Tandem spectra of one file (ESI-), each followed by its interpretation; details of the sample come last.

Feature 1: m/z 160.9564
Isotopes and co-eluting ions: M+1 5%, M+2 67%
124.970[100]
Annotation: Composition C6H3Cl2O-; not identified further. May be an in-source fragment. Some main peaks are unassigned, so the spectrum may be mixed. Eluted at 55.1 min. CE 35.

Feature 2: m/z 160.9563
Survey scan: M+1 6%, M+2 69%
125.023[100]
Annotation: Composition C6H3Cl2O-; not identified further. May be an in-source fragment. Some main peaks are unassigned, so the spectrum may be mixed. Eluted at 55.2 min. CE 35.

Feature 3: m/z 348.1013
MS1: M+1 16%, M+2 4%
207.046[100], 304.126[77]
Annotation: [M-H]- of C16H19N3O4S; a weak lead is Ampicillin, CC1(C)SC2C(NC(=O)C(N)c3ccccc3)C(=O)N2C1C(=O)O or something close to it. A better scan would help confirm this. (p = 0.68). Eluted at 55.2 min. CE 35.
Ranked candidates for C16H19N3O4S [M-H]-: Ampicillin, CC1(C)SC2C(NC(=O)C(N)c3ccccc3)C(=O)N2C1C(=O)O, p=68%; Penicillin T, CC1(C)SC2C(NC(=O)Cc3ccc(N)cc3)C(=O)N2C1C(=O)O, p=3%; none of these, p=29%

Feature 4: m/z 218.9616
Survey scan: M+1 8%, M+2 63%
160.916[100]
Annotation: Ion formula probably C8H5Cl2O3-. A better scan would help confirm this. Some main peaks are unassigned, so the spectrum may be mixed. Eluted at 55.0 min. CE 35.

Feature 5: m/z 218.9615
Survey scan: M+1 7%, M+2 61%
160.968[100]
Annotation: Ion formula probably C8H5Cl2O3-. Some main peaks are unassigned, so the spectrum may be mixed. Eluted at 55.1 min. CE 35.

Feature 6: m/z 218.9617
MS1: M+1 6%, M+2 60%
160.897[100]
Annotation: Composition C8H5Cl2O3-; not identified further. A better scan would help confirm this. Some main peaks are unassigned, so the spectrum may be mixed. Eluted at 55.1 min. CE 35.

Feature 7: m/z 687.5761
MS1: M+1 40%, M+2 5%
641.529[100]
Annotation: Reads as inorganic or metal-containing ion. A better scan would help confirm this. (p = 0.78). Eluted at 55.1 min. CE 35.

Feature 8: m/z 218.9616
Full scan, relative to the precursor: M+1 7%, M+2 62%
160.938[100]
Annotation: Ion formula probably C8H5Cl2O3-. Some main peaks are unassigned, so the spectrum may be mixed. Eluted at 55.2 min. CE 35.

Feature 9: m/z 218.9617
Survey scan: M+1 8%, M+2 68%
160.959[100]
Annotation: Composition C8H5Cl2O3-; not identified further. Some main peaks are unassigned, so the spectrum may be mixed. Eluted at 55.1 min. CE 35.

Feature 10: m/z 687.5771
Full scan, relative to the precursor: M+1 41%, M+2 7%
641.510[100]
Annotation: Reads as inorganic or metal-containing ion. A better scan would help confirm this. (p = 0.78). Eluted at 55.1 min. CE 35.

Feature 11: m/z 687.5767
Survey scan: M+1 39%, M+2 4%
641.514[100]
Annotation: Reads as inorganic or metal-containing ion. A better scan would help confirm this. (p = 0.78). Eluted at 55.1 min. CE 35.

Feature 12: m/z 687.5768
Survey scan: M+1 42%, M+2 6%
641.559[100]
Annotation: Reads as inorganic or metal-containing ion. A better scan would help confirm this. (p = 0.78). Eluted at 55.0 min. CE 35.

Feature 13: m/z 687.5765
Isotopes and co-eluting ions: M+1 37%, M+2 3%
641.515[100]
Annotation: Reads as inorganic or metal-containing ion. A better scan would help confirm this. (p = 0.78). Eluted at 55.2 min. CE 35.

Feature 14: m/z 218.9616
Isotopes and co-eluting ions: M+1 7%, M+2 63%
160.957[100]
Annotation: [M-H]- of C8H6Cl2O3; a weak lead is 2,4-Dichlorophenoxyacetic acid, O=C(O)COc1ccc(Cl)cc1Cl or something close to it. Class: Benzene and substituted derivatives. (p = 0.66). Eluted at 55.2 min. CE 35.
Peaks: 160.957 C6H3Cl2O-
Ranked candidates for C8H6Cl2O3 [M-H]-: 2,4-Dichlorophenoxyacetic acid, O=C(O)COc1ccc(Cl)cc1Cl, p=31%; none of these, p=69%

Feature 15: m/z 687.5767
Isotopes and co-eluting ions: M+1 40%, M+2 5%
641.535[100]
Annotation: Reads as inorganic or metal-containing ion. A better scan would help confirm this. (p = 0.78). Eluted at 55.2 min. CE 35.

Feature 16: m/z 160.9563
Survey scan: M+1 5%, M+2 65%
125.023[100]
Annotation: Ion formula probably C6H3Cl2O-. May be an in-source fragment. Some main peaks are unassigned, so the spectrum may be mixed. Eluted at 55.0 min. CE 35.

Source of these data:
Listed for the study as a whole: Jatropha curcas, blank sample
Instrument: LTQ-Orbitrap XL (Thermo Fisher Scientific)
This injection: isolate: KDRI2022_SE15_JC0003; dev stage: stage 3; organism: Jatropha curcas; tissue: fruit
Title: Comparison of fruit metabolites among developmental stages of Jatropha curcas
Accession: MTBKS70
